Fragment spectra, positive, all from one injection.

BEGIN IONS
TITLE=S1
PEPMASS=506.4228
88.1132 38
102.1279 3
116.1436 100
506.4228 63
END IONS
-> Low-mass fragments fit 116.1436 C7H18N+, 88.1132 C5H14N+. Tentative formulas, best first: C31H56NO4+, score 0.36. Retention 17.7 min.

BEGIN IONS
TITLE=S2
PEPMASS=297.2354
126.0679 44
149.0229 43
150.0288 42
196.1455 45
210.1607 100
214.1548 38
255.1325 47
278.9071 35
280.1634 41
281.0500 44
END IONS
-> No confident match or formula. Retention 17.7 min.

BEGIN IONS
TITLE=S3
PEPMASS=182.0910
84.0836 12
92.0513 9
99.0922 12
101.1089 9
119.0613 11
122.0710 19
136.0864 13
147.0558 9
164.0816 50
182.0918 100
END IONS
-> Likely formula C8H11N3O2 ([M+H]+, ion C8H12N3O2+). Retention 17.9 min.
Assigned peaks: 182.0918 C8H12N3O2+ precursor; 164.0816 C8H10N3O+ (H2O lost); 147.0558 C8H7N2O+ (H2O + NH3 lost); 136.0864 C7H10N3+ (CH2O2 lost); 122.0710 C6H8N3+ (C2H4O2 lost); 119.0613 C7H7N2+ (CH5NO2 lost); 99.0922 C5H11N2+ (C3HNO2 lost)

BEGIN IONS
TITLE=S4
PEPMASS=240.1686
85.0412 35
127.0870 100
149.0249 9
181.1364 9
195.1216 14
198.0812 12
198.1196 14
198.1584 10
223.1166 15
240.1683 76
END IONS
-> Losses from the precursor: C2H2O to 198.1584. Retention 17.9 min.

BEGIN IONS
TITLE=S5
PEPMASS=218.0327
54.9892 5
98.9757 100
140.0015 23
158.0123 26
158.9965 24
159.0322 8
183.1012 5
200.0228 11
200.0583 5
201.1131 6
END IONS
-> Probably not a sample metabolite as such: calcium adduct ion, CaC6H12NO5+. Retention 18.7 min.

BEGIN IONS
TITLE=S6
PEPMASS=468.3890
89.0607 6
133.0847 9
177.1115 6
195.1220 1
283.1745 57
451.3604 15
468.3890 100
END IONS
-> Tentatively Hexaethylene glycol monododecyl ether, CCCCCCCCCCCCOCCOCCOCCOCCOCCOCCO or a related isomer (C24H50O7, [M+NH4]+). Class: Organooxygen compounds. Retention 19.1 min.
Assigned peaks: 468.3890 C24H54NO7+ precursor; 451.3604 C24H51O7+ (NH3 lost); 283.1745 C12H27O7+ (C12H27N lost)
Ranked candidates for C24H50O7 [M+NH4]+: Hexaethylene glycol monododecyl ether, CCCCCCCCCCCCOCCOCCOCCOCCOCCOCCO 0.27; CCCCCCCCCCC(C)OCCOCCOCCOCCOCCOCCO (in silico) 0.04; CCCCCCCC(CCCC)OCCOCCOCCOCCOCCOCCO 0.03; none of these 0.66

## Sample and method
Method: positive mode
Run type: pooled QC
Dataset: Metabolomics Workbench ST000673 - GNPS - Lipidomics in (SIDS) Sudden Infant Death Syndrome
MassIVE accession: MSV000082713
